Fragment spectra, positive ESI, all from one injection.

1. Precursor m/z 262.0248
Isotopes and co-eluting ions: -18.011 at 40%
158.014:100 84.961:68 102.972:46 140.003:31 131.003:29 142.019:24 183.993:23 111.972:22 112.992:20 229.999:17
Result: Reads as iron adduct ion (FeC7H14N2O5+). Confidence 0.94. It comes off at 874 s. Energy setting: 35.

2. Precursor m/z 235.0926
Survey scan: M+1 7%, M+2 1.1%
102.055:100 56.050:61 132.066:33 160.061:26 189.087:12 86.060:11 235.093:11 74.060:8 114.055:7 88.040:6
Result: [M+H]+ of C8H14N2O6, probably Ethylenediaminetriacetic acid, O=C(O)CNCCN(CC(=O)O)CC(=O)O. Likely class: Carboxylic acids and derivatives. Confidence 0.71. It comes off at 874 s. Energy setting: 35.
Assigned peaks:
  235.093 C8H15N2O6+ (precursor)
  189.087 C7H13N2O4+ (CH2O2 lost)
  160.061 C6H10NO4+ (*CCN(CC(=O)O)CC(=O)O)
  132.066 C5H10NO3+
  114.055 C5H8NO2+
  102.055 C4H8NO2+ (*CCNCC(=O)O)
  88.040 C3H6NO2+
  86.060 C4H8NO+
  74.060 C3H8NO+
  56.050 C3H6N+
Ranked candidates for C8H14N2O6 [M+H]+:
  0.71 Ethylenediaminetriacetic acid, O=C(O)CNCCN(CC(=O)O)CC(=O)O
  0.29 not listed

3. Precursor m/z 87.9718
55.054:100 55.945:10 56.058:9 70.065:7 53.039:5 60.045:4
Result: Losses from the precursor: CH4O to 55.945. It comes off at 874 s. Energy setting: 35.

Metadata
Instrument: Thermo Orbitrap ID-X tribrid
Study design: Plasma metabolomics of adult COVID-19 patients to find metabolite changes linked to disease severity (non-severe outpatients versus severe hospitalized patients).
This injection: run type: pooled QC; chromatography: Reversed phase; Thermo Accucore C18 (100 2.1mm, 2.6um); material: Blood (plasma)
Title: Metabolomics of COVID patients
Accession: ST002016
